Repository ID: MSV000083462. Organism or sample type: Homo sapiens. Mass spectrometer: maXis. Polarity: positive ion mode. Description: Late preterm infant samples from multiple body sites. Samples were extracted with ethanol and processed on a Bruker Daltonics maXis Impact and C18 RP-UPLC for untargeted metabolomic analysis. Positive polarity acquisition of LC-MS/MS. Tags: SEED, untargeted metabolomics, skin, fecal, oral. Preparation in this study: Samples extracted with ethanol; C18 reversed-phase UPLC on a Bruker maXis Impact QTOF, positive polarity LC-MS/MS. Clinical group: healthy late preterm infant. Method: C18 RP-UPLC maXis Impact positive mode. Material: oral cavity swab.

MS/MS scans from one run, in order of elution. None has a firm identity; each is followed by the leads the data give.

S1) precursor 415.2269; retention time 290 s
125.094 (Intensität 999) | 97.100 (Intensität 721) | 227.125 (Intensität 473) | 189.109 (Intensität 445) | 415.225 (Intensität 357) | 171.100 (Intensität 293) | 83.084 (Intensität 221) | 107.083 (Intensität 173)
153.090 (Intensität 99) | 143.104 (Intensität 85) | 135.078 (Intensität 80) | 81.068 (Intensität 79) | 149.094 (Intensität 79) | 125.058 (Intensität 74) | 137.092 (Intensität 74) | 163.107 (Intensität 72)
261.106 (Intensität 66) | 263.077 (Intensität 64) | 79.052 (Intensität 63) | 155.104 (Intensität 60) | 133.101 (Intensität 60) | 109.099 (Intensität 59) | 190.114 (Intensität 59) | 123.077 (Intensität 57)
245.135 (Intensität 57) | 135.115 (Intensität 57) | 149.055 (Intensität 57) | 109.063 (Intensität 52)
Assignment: Fragments with one fitting formula: 97.100 C7H13+, 83.084 C6H11+. No confident formula. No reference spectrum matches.

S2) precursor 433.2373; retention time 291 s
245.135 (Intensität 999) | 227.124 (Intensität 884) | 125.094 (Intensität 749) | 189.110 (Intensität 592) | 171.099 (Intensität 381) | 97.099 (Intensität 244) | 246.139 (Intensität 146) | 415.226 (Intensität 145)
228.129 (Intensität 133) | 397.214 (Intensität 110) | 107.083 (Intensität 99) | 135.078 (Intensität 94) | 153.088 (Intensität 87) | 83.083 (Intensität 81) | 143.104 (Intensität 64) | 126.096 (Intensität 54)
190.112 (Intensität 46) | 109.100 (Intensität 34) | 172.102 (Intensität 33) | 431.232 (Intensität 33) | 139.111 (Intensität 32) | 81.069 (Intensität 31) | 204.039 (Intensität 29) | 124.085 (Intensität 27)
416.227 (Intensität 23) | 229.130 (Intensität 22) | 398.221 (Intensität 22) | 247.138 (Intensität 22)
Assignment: Neutral losses: H2O to 415.226, 2 H2O to 397.214. Formula candidates: C21H38O7P+, score 0.71; C20H37N2O6S+, score 0.25. Top candidate: [M+H]+ of C21H37O7P. Under C21H38O7P+: fragments: 415.226 C21H36O6P+, 397.214 C21H34O5P+, 227.124 C12H19O4+, 189.110 C9H17O4+, 171.099 C9H15O3+, 153.088 C9H13O2+, 125.094 C8H13O+, 107.083 C8H11+, 97.099 C7H13+, 83.083 C6H11+. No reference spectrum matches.

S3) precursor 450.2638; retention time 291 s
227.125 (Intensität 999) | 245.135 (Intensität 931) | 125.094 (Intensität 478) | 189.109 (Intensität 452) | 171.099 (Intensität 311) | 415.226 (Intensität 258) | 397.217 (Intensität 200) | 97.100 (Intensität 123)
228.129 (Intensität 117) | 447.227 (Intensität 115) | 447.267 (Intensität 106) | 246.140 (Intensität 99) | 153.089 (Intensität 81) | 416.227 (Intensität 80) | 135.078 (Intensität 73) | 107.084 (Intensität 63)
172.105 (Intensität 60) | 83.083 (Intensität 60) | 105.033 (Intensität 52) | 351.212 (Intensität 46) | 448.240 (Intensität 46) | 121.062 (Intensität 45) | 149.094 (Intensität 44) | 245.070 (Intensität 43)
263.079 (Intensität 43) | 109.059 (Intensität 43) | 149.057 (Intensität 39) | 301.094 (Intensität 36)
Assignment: Tentative composition C21H40NO9+.
Assigned peaks: m/z 83.083 C6H11+ | m/z 97.100 C7H13+ | m/z 105.033 C7H5O+ | m/z 107.084 C8H11+ | m/z 121.062 C8H9O+ | m/z 125.094 C8H13O+ | m/z 135.078 C9H11O+ | m/z 149.094 C10H13O+ | m/z 153.089 C9H13O2+ | m/z 171.099 C9H15O3+ | m/z 189.109 C9H17O4+ | m/z 227.125 C12H19O4+ | m/z 245.135 C12H21O5+ | m/z 351.212 C20H31O5+ (CH9NO4 lost) | m/z 397.217 C21H33O7+ (2 H2O + NH3 lost) | m/z 415.226 C21H35O8+ (H2O + NH3 lost)

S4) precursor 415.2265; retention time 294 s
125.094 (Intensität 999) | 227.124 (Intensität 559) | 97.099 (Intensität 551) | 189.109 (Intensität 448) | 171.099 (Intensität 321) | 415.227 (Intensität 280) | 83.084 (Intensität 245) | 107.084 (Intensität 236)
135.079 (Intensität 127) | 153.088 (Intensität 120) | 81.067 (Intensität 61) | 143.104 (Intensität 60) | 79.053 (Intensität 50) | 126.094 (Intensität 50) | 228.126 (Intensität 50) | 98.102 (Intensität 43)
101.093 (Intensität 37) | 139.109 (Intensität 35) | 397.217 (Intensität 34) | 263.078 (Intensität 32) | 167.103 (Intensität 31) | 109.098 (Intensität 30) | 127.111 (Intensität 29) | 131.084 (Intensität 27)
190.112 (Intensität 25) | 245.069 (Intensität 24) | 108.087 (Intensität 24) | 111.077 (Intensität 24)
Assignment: Fragments with one fitting formula: 97.099 C7H13+, 83.084 C6H11+. Formula candidates: C20H35N2O5S+, score 0.43; C23H31N2O5+, score 0.11. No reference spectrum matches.

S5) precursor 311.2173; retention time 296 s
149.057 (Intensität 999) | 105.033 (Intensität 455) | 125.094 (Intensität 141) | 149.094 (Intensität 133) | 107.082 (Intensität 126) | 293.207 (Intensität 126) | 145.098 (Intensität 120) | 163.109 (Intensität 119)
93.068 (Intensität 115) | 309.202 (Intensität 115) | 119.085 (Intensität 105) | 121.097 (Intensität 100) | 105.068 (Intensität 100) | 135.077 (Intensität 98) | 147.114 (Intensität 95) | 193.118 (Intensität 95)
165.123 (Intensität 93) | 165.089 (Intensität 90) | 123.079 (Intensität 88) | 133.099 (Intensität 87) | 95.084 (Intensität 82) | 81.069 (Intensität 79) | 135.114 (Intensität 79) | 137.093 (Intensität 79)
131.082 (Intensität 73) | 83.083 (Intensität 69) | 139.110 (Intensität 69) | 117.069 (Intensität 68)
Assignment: Neutral losses: H2O to 293.207. No confident formula. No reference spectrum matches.

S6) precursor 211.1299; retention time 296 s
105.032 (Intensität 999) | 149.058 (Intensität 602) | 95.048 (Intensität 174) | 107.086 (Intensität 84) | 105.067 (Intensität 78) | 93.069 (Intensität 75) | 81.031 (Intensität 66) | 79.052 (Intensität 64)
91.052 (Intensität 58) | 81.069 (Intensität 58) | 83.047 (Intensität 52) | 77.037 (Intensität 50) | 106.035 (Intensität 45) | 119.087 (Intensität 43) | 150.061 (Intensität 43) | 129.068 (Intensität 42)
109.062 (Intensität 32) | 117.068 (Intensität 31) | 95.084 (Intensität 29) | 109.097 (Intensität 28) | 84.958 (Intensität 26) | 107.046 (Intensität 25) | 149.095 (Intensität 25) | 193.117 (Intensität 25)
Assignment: Formula candidates: C10H20NaO3+, score 0.08. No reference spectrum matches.

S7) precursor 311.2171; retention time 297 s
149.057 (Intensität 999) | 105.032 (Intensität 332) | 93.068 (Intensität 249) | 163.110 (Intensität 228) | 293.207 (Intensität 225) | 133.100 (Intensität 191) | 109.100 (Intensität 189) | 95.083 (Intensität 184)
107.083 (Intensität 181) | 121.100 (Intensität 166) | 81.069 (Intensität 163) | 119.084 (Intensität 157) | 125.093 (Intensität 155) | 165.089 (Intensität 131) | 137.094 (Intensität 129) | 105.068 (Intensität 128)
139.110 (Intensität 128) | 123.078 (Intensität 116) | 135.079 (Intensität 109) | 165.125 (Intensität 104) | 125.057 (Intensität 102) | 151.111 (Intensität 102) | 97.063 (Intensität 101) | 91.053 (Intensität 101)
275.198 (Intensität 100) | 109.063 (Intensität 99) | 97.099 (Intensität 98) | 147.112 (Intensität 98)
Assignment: Neutral losses: H2O to 293.207. Fragments with one fitting formula: 97.099 C7H13+. No confident formula. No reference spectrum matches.

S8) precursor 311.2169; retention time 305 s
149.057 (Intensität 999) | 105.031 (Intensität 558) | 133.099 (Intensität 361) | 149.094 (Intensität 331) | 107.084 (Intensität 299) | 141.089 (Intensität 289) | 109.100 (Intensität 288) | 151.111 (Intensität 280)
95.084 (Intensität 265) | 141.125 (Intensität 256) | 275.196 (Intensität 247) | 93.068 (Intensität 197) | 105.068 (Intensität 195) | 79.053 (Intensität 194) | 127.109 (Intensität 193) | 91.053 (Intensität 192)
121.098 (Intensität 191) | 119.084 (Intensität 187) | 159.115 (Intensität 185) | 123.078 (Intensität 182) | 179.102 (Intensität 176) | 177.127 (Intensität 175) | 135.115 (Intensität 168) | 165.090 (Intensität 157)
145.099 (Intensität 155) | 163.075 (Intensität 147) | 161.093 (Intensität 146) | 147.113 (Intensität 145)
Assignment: Neutral losses: 2 H2O to 275.196. No confident formula. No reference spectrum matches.

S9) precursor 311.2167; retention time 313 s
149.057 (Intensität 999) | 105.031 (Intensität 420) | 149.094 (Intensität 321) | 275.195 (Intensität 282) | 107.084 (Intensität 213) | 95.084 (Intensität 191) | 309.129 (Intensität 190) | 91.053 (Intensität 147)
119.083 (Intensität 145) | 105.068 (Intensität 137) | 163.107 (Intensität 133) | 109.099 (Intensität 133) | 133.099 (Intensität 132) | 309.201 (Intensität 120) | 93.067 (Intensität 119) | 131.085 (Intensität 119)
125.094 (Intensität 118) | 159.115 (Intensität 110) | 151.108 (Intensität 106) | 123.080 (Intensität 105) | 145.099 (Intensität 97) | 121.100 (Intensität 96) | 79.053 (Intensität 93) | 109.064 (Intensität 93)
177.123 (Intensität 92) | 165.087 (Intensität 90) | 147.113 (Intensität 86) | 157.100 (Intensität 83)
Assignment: Neutral losses: 2 H2O to 275.195. No confident formula. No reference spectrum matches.

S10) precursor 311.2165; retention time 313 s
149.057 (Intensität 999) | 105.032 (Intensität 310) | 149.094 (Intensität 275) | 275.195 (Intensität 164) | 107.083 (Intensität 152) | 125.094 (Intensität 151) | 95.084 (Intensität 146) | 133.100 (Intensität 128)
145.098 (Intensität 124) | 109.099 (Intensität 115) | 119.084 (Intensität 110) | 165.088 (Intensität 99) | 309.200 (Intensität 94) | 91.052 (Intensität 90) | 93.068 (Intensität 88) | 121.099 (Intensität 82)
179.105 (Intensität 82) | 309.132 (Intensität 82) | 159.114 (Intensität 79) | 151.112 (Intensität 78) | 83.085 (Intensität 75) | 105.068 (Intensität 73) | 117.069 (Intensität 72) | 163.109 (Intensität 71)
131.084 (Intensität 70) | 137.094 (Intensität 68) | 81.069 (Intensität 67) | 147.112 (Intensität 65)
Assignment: Neutral losses: 2 H2O to 275.195. Fragments with one fitting formula: 83.085 C6H11+. No confident formula. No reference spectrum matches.

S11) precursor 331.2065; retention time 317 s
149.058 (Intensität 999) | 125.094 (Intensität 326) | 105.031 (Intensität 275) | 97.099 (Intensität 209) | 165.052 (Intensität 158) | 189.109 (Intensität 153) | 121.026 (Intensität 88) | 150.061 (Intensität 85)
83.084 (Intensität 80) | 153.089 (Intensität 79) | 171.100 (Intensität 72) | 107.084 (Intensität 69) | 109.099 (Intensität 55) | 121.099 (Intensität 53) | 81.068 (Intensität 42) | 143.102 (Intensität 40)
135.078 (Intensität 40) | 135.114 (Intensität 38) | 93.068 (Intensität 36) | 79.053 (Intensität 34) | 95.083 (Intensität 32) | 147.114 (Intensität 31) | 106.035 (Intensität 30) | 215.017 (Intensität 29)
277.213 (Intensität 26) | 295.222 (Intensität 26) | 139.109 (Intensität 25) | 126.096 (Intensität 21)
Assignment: Tentative composition C13H27N6O4+. The call may need more than this one scan.
Assigned peaks: m/z 81.068 C6H9+ | m/z 83.084 C6H11+ | m/z 97.099 C7H13+ | m/z 107.084 C8H11+ | m/z 109.099 C8H13+ | m/z 121.099 C9H13+

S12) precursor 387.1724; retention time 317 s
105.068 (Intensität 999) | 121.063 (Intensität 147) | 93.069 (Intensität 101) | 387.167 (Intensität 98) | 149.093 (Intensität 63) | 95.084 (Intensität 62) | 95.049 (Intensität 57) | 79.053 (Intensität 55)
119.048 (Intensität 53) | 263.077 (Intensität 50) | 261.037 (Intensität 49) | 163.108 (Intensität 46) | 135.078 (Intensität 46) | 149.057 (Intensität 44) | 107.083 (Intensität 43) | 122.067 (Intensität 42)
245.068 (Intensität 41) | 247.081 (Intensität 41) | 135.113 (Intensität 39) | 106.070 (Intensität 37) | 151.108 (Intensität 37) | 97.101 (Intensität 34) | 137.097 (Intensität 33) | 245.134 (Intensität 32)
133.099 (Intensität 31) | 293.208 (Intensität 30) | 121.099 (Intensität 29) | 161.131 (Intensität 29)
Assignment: Likely formula C21H26N2O3S ([M+H]+, ion C21H27N2O3S+). This scan alone may not settle the call.
Assigned peaks: m/z 79.053 C6H7+ | m/z 93.069 C7H9+ | m/z 95.049 C6H7O+ | m/z 95.084 C7H11+ | m/z 105.068 C8H9+ | m/z 107.083 C3H11N2O2+ | m/z 119.048 C8H7O+ | m/z 121.063 C8H9O+ | m/z 135.078 C9H11O+ | m/z 149.093 C5H13N2O3+ | m/z 163.108 C6H15N2O3+ | m/z 387.167 C21H27N2O3S+ precursor

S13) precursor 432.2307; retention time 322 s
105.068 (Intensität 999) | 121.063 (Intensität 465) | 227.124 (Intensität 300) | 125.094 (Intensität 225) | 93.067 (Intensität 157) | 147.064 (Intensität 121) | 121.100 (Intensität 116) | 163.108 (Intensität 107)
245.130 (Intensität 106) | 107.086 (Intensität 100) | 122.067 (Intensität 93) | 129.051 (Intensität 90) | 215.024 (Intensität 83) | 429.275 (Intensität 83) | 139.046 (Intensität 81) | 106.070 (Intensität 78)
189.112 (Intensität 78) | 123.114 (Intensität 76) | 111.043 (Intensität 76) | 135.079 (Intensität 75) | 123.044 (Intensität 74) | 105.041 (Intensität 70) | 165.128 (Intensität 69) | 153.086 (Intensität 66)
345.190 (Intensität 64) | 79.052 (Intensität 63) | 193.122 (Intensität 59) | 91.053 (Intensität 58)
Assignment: Fragments with one fitting formula: 165.128 C11H17O+, 107.086 C8H11+. No confident formula. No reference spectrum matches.

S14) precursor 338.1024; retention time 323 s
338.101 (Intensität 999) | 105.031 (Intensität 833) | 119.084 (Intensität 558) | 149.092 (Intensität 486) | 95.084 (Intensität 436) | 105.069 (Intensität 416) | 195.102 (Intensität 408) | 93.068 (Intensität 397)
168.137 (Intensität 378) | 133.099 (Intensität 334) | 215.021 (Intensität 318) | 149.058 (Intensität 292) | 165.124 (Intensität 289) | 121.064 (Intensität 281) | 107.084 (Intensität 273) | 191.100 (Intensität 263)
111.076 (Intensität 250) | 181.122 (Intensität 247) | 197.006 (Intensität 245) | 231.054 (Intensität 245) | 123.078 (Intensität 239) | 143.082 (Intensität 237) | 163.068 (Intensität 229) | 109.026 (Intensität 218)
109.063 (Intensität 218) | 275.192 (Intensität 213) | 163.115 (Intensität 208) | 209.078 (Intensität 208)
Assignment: Formula candidates: C11H20N3O7S+, score 0.12. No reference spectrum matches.

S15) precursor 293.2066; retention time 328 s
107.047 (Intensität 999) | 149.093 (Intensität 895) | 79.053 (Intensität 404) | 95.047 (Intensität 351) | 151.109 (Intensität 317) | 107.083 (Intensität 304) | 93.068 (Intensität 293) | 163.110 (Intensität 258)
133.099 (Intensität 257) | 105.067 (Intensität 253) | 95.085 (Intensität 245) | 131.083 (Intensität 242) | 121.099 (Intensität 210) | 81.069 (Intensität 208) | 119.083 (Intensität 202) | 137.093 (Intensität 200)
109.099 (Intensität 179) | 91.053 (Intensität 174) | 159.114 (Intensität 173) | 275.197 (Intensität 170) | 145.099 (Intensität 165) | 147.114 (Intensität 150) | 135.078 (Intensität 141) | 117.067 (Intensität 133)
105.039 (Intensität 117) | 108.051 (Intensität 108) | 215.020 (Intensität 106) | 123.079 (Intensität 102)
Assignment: Formula candidates: C13H29N2O5+, score 0.23. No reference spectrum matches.

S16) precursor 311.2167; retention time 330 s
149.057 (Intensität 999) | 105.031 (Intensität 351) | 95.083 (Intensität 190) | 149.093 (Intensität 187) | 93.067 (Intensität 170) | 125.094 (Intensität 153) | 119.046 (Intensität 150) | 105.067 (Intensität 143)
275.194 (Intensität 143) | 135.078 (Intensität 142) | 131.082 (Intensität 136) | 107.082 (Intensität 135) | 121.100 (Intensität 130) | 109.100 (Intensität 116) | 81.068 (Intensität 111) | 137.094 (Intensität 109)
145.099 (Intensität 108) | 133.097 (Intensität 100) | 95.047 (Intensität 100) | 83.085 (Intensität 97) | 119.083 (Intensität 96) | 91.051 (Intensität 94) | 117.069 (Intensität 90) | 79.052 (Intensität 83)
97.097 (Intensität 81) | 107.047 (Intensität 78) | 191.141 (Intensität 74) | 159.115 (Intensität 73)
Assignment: Neutral losses: 2 H2O to 275.194. Fragments with one fitting formula: 83.085 C6H11+. No confident formula. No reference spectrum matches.

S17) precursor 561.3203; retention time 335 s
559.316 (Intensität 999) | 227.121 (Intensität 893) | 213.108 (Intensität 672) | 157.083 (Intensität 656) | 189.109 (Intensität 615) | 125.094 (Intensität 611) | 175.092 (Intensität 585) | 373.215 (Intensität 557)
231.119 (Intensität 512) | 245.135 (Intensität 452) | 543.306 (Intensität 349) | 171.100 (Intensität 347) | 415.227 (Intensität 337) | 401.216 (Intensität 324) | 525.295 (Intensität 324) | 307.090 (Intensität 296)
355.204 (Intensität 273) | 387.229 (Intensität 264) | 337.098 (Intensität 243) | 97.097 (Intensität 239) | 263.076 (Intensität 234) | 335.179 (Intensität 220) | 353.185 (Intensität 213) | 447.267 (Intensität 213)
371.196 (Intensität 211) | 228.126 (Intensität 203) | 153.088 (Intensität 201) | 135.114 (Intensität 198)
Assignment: Tentative composition C28H49O11+. This scan alone may not settle the call.

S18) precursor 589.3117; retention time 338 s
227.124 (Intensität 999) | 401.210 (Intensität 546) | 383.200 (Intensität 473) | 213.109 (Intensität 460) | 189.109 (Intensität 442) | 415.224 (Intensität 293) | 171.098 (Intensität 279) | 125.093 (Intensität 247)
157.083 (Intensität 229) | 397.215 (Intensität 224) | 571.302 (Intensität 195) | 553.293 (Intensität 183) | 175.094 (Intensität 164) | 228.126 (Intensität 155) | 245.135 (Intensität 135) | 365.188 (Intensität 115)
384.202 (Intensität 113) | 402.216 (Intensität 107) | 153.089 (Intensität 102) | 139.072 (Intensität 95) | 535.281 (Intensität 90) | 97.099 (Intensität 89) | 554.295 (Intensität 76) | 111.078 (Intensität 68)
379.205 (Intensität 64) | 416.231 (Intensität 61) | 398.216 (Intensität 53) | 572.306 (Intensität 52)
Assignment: Neutral losses: H2O to 571.302. Fragments with one fitting formula: 97.099 C7H13+. Formula candidates: C34H46NaO7+, score 0.15; C27H51NaO10P+, score 0.08. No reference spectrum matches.

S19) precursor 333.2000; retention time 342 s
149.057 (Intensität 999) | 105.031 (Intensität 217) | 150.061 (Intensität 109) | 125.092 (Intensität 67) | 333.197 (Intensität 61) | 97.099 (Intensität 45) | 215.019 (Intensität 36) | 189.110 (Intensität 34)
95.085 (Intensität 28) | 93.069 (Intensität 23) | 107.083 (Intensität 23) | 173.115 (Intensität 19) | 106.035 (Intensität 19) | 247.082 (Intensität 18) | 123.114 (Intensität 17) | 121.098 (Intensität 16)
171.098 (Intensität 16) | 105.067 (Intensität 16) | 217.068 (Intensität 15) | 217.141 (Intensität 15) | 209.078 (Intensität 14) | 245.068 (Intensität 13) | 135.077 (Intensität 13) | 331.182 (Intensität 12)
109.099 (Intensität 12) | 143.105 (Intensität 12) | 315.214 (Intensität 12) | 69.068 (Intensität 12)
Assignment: Tentative composition C18H30NaO4+. This ion alone may not settle the call.
Assigned peaks: m/z 97.099 C7H13+ | m/z 125.092 C6H14NaO+ | m/z 149.057 C7H10NaO2+
